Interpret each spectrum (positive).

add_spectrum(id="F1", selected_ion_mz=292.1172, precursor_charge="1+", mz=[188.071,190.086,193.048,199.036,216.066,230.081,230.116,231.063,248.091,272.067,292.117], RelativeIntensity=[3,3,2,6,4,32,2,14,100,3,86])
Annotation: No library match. Formula candidates: C15H18NO5+ (score 0.72, explains 54%). Top candidate: [M+H]+ of C15H17NO5. Under C15H18NO5+: assigned ions: 248.091 C13H14NO4+, 230.081 C13H12NO3+. RT 175 s.

add_spectrum(id="F2", selected_ion_mz=442.1863, precursor_charge="1+", mz=[148.076,159.044,177.055,189.128,191.070,232.096,234.112,260.092,264.086,274.107,392.151,396.181,424.175,442.190], RelativeIntensity=[6,23,8,6,100,15,18,5,10,7,12,5,8,32], ann=["C9H10NO+","C10H7O2+","C10H9O3+","C13H17O+","C11H11O3+","C13H14NO3+","C13H16NO3+","C14H14NO4+","C13H14NO5+","C15H16NO4+","C23H22NO5+ loss of CH6O2","C23H26NO5+ loss of CH2O2","C24H26NO6+ loss of H2O","C24H28NO7+ precursor"])
Annotation: Ion formula probably C24H28NO7+. This scan alone may not settle the call. RT 189 s.

add_spectrum(id="F3", selected_ion_mz=249.0732, precursor_charge="1+", mz=[114.103,157.102,185.133,198.104,199.036,202.110,203.068,203.143,213.052,213.127,231.063,231.137,249.073], RelativeIntensity=[4,3,4,6,62,3,11,4,12,15,100,7,22], ann=["","","","","","","C10H12NaO3+ loss of CH2O2","","","","C11H12NaO4+ loss of H2O","","C11H14NaO5+ precursor"])
Annotation: Tentatively Genipin, COC(=O)C1=COC(O)C2C(CO)=CCC12 (C11H14O5, [M+Na]+). This scan alone may not settle the call. RT 180 s.
Candidates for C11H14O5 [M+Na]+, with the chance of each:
  Genipin, COC(=O)C1=COC(O)C2C(CO)=CCC12 0.55
  COC(=O)C1=C2CCC(C)=C2C(O)OC1O 0.03
  other 0.42

add_spectrum(id="F4", selected_ion_mz=249.0729, precursor_charge="1+", mz=[159.117,171.041,173.047,175.111,187.112,188.120,199.036,203.068,203.143,213.052,213.127,231.063,231.138,249.071], RelativeIntensity=[3,7,9,2,3,4,64,11,5,14,6,100,8,17], ann=["","C9H8NaO2+ loss of C2H6O3","","","","","","C10H12NaO3+ loss of CH2O2","","","","C11H12NaO4+ loss of H2O","",""])
Annotation: Tentatively Genipin, COC(=O)C1=COC(O)C2C(CO)=CCC12 (C11H14O5, [M+Na]+). RT 192 s.
Candidates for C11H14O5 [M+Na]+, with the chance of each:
  Genipin, COC(=O)C1=COC(O)C2C(CO)=CCC12 0.57
  COC(=O)C1=C2CCC(C)=C2C(O)OC1O 0.07
  other 0.36

add_spectrum(id="F5", selected_ion_mz=265.0679, precursor_charge="1+", mz=[98.976,144.981,158.996,159.117,170.996,173.133,201.128,215.031,219.063,229.048,233.042,247.057,247.133,265.068], RelativeIntensity=[8,4,6,2,2,2,2,29,4,7,12,100,3,26], ann=["","","","","","","","","","","C10H10NaO5+ loss of CH4O","C11H12NaO5+ loss of H2O","","C11H14NaO6+ precursor"])
Annotation: Ion formula probably C11H14NaO6+. RT 185 s.
Candidates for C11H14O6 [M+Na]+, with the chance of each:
  COC(=O)C1=COC(O)C2C(CO)=CCC12O (in silico) 0.11
  COC(=O)C1=COC(O)=C2C(C)(O)CCC12O 0.06
  COC(=O)C1=COC(O)C2C(C)=CC(O)C12O 0.06
  COC(=O)C1=COC(O)C2C1C=CC2(O)CO 0.05
  other 0.72

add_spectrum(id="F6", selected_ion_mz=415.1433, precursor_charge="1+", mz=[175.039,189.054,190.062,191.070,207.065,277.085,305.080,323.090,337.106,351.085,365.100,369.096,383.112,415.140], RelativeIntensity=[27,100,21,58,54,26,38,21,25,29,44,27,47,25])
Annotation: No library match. Formula candidates: C20H23N4O4S+ (score 0.18, explains 69%). RT 205 s.

add_spectrum(id="F7", selected_ion_mz=471.1245, precursor_charge="1+", mz=[177.055,191.070,197.021,229.047,246.050,247.057,261.099,262.102,421.088,421.147,425.162,453.114,453.173,471.125], RelativeIntensity=[6,11,23,100,6,45,6,8,6,6,9,11,7,10], ann=["C10H9O3+","C11H11O3+","C10H6NaO3+","C11H10NaO4+","","C11H12NaO5+","","","","","","","","C22H24NaO10+ precursor"])
Annotation: Ion formula probably C22H24NaO10+. Another ion of the same compound would help confirm this. RT 205 s.

add_spectrum(id="F8", selected_ion_mz=399.1074, precursor_charge="1+", mz=[119.049,147.044,175.039,177.054,189.054,193.049,205.049,207.065,247.075,265.085,275.069,293.081,303.064,321.076], RelativeIntensity=[18,43,100,19,33,47,17,36,18,22,22,31,34,26], ann=["C8H7O+","C9H7O2+","C10H7O3+","C10H9O3+","C11H9O3+","C10H9O4+","C11H9O4+","C11H11O4+","C17H11O2+","","","C18H13O4+","","C19H13O5+ loss of C2H6O3"])
Annotation: Likely formula C21H18O8 ([M+H]+, ion C21H19O8+). RT 203 s.

add_spectrum(id="F9", selected_ion_mz=411.1257, precursor_charge="1+", mz=[149.060,177.055,191.070,199.037,203.052,213.052,231.063,411.124], RelativeIntensity=[7,13,8,39,90,6,100,35], ann=["C9H9O2+","C10H9O3+","C11H11O3+","C10H8NaO3+","C6H12NaO6+","C11H10NaO3+","C11H12NaO4+","C17H24NaO10+ precursor"])
Annotation: [M+Na]+ of C17H24O10; a weak lead is Geniposide, COC(=O)C1=COC(OC2OC(CO)C(O)C(O)C2O)C2C(CO)=CCC12 or something close to it. RT 182 s.
Candidates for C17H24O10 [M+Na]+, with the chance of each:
  Geniposide, COC(=O)C1=COC(OC2OC(CO)C(O)C(O)C2O)C2C(CO)=CCC12 0.33
  COCC1=COC(OC2OC(CO)C(O)C(O)C2O)C2C1C(=O)C1OC12C 0.04
  other 0.63

add_spectrum(id="F10", selected_ion_mz=471.1256, precursor_charge="1+", mz=[163.039,197.021,199.036,229.047,231.063,245.042,246.148,247.057,247.152,389.062,421.090,439.097,453.117,471.128], RelativeIntensity=[14,22,10,100,18,17,14,41,13,11,29,11,42,39], ann=["C9H7O3+","C10H6NaO3+","C10H8NaO3+","C11H10NaO4+","C11H12NaO4+","C11H10NaO5+","","C11H12NaO5+","","","","","C22H22NaO9+ loss of H2O","C22H24NaO10+ precursor"])
Annotation: Likely formula C22H24O10 ([M+Na]+, ion C22H24NaO10+). This scan alone may not settle the call. RT 211 s.

add_spectrum(id="F11", selected_ion_mz=231.0624, precursor_charge="1+", mz=[188.120,198.104,199.036,203.067,213.052,213.127,231.062], RelativeIntensity=[2,2,100,13,35,7,64], ann=["","","C10H8NaO3+ loss of CH4O","C10H12NaO3+ loss of CO","C11H10NaO3+ loss of H2O","","C11H12NaO4+ precursor"])
Annotation: Ion formula probably C11H12NaO4+. RT 205 s.

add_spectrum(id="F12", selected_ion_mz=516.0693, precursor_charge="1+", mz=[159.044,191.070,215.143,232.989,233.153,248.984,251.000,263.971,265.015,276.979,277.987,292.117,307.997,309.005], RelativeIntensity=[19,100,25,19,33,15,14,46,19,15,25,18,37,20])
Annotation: Reads as metal adduct ion. RT 201 s.

add_spectrum(id="F13", selected_ion_mz=470.1804, precursor_charge="1+", mz=[87.044,175.062,177.055,191.070,261.099,262.107,274.107,288.086,308.165,380.148,394.166,406.206,420.143,470.178], RelativeIntensity=[21,17,28,19,44,41,16,73,32,16,17,21,100,42], ann=["C4H7O2+","C10H9NO2+•","C10H9O3+","C11H11O3+","C14H15NO4+•","C14H16NO4+","C15H16NO4+","C15H14NO5+","C20H22NO2+","C19H24O8+•","C23H24NO5+ loss of C2H4O3","","","C25H28NO8+ precursor"])
Annotation: Composition C25H28NO8+; not identified further. RT 190 s.

add_spectrum(id="F14", selected_ion_mz=249.0732, precursor_charge="1+", mz=[199.036,203.068,203.143,213.052,213.127,231.063,231.137,249.073], RelativeIntensity=[67,11,3,15,4,100,5,22], ann=["","C10H12NaO3+ loss of CH2O2","","","","C11H12NaO4+ loss of H2O","","C11H14NaO5+ precursor"])
Annotation: Tentatively Genipin, COC(=O)C1=COC(O)C2C(CO)=CCC12 (C11H14O5, [M+Na]+). RT 186 s.
Candidates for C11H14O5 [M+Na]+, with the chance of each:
  Genipin, COC(=O)C1=COC(O)C2C(CO)=CCC12 0.58
  COC(=O)C1=C2CCC(C)=C2C(O)OC1O 0.07
  other 0.35

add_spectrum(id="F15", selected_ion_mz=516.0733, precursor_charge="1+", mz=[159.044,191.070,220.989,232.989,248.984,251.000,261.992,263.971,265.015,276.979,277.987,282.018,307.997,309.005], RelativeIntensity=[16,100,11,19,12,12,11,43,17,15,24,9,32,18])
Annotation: Reads as metal adduct ion. RT 199 s.

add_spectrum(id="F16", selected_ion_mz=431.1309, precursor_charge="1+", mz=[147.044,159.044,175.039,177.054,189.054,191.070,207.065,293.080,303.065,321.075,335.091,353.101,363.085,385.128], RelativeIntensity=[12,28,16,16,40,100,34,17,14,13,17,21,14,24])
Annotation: Likely calcium adduct ion: CaC16H27N2O9+. RT 202 s.

add_spectrum(id="F17", selected_ion_mz=249.0729, precursor_charge="1+", mz=[191.070,199.036,203.067,213.052,213.127,231.062,249.073], RelativeIntensity=[3,62,10,13,3,100,13], ann=["","","C10H12NaO3+ loss of CH2O2","","","C11H12NaO4+ loss of H2O","C11H14NaO5+ precursor"])
Annotation: Tentatively Genipin, COC(=O)C1=COC(O)C2C(CO)=CCC12 (C11H14O5, [M+Na]+). Class: Prenol lipids. RT 203 s.
Candidates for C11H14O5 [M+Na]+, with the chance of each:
  Genipin, COC(=O)C1=COC(O)C2C(CO)=CCC12 0.58
  COC(=O)C1=C2CCC(C)=C2C(O)OC1O 0.07
  other 0.35

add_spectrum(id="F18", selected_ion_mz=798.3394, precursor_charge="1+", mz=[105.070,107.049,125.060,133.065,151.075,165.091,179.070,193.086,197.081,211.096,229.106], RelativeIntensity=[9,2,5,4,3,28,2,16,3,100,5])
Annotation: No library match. No formula scored well. Fragments with one fitting formula: 125.060 C7H9O2+, 105.070 C8H9+. RT 196 s.

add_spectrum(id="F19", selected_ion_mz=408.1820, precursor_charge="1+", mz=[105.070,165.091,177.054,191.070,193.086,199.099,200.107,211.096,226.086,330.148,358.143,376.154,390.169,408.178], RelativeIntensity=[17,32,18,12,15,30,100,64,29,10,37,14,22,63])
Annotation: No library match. No formula scored well. Fragments with one fitting formula: 105.070 C8H9+. RT 186 s.

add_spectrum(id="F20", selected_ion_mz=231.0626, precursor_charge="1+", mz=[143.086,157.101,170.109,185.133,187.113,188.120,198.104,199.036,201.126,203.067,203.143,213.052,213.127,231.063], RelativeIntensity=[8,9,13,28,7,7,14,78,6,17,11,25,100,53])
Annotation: Likely formula C11H12O4 ([M+Na]+, ion C11H12NaO4+). RT 187 s.

add_spectrum(id="F21", selected_ion_mz=415.1396, precursor_charge="1+", mz=[189.054,191.034,191.070,207.065,277.086,305.080,337.107,351.086,365.101,369.096,383.112,397.127,401.123,415.139], RelativeIntensity=[80,44,57,34,34,45,32,82,64,84,100,30,48,82], ann=["C11H9O3+","C10H7O4+","C11H11O3+","C11H11O4+","C18H13O3+","","C20H17O5+ loss of C2H6O3","","","","C21H19O7+ loss of CH4O","","C21H21O8+ loss of CH2","C22H23O8+ precursor"])
Annotation: Ion formula probably C22H23O8+. Another ion of the same compound would help confirm this. RT 206 s.

add_spectrum(id="F22", selected_ion_mz=471.1265, precursor_charge="1+", mz=[163.039,177.055,191.070,197.021,220.990,229.047,232.990,246.050,247.057,248.985,251.000,421.089,453.115,471.122], RelativeIntensity=[3,2,8,23,2,100,4,4,44,4,3,4,12,8], ann=["","","C11H11O3+","C10H6NaO3+","","C11H10NaO4+","C5H6NaO9+","","C11H12NaO5+","","","","C22H22NaO9+ loss of H2O","C22H24NaO10+ precursor"])
Annotation: Ion formula probably C22H24NaO10+. Another ion of the same compound would help confirm this. RT 203 s.

add_spectrum(id="F23", selected_ion_mz=497.2004, precursor_charge="1+", mz=[85.029,127.039,145.101,157.101,173.096,181.050,187.148,201.127,203.142,213.127,215.142,231.138,249.148,438.123], RelativeIntensity=[27,18,22,15,16,41,24,85,22,88,92,77,100,20], ann=["C4H5O2+","C6H7O3+","C11H13+","C12H13+","C12H13O+","C9H9O4+","C14H19+","C14H17O+","","C15H17O+","C15H19O+","C15H19O2+","C15H21O3+",""])
Annotation: Likely formula C24H32O11 ([M+H]+, ion C24H33O11+). RT 210 s.

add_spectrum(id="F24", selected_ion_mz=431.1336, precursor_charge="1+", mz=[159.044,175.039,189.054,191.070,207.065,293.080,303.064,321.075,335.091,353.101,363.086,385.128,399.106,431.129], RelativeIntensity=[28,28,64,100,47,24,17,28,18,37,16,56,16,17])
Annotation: Likely calcium adduct ion: CaC16H27N2O9+. RT 213 s.

add_spectrum(id="F25", selected_ion_mz=231.0625, precursor_charge="1+", mz=[199.036,203.068,213.052,231.063], RelativeIntensity=[100,14,38,59], ann=["C10H8NaO3+ loss of CH4O","C10H12NaO3+ loss of CO","C11H10NaO3+ loss of H2O","C11H12NaO4+ precursor"])
Annotation: Ion formula probably C11H12NaO4+. RT 199 s.

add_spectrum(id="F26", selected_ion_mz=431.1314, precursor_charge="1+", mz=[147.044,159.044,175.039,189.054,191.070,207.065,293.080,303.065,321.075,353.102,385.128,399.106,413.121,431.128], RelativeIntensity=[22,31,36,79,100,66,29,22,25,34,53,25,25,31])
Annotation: Likely calcium adduct ion: CaC16H27N2O9+. RT 208 s.

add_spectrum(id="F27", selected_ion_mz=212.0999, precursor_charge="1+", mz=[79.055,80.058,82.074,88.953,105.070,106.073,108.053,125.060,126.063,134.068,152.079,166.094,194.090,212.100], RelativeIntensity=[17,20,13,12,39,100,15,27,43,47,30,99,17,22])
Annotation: Composition C11H15O4+; not identified further. The selected precursor is its M+1 isotope peak. RT 210 s.

add_spectrum(id="F28", selected_ion_mz=231.0625, precursor_charge="1+", mz=[95.086,141.091,170.109,185.133,187.111,198.104,199.036,201.128,203.068,213.052,213.127,231.063], RelativeIntensity=[3,3,3,5,4,2,100,3,15,35,19,66], ann=["","","","","","","C10H8NaO3+ loss of CH4O","","C10H12NaO3+ loss of CO","C11H10NaO3+ loss of H2O","","C11H12NaO4+ precursor"])
Annotation: Ion formula probably C11H12NaO4+. RT 211 s.

add_spectrum(id="F29", selected_ion_mz=249.0729, precursor_charge="1+", mz=[199.036,203.068,213.052,231.062,249.073], RelativeIntensity=[67,10,14,100,13], ann=["","C10H12NaO3+ loss of CH2O2","","C11H12NaO4+ loss of H2O","C11H14NaO5+ precursor"])
Annotation: Tentatively Genipin, COC(=O)C1=COC(O)C2C(CO)=CCC12 (C11H14O5, [M+Na]+). RT 198 s.
Candidates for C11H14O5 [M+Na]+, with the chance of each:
  Genipin, COC(=O)C1=COC(O)C2C(CO)=CCC12 0.58
  COC(=O)C1=C2CCC(C)=C2C(O)OC1O 0.07
  other 0.35

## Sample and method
Species: Stachytarpheta cayennensis
Mass spectrometer: Q Exactive
Sample: method: C18 reverse phase, positive mode, Q Exactive; extract: methanol-water (4:1); material: plant; latitude and longitude as deposited: 21.59 N, 157.96 W
Project: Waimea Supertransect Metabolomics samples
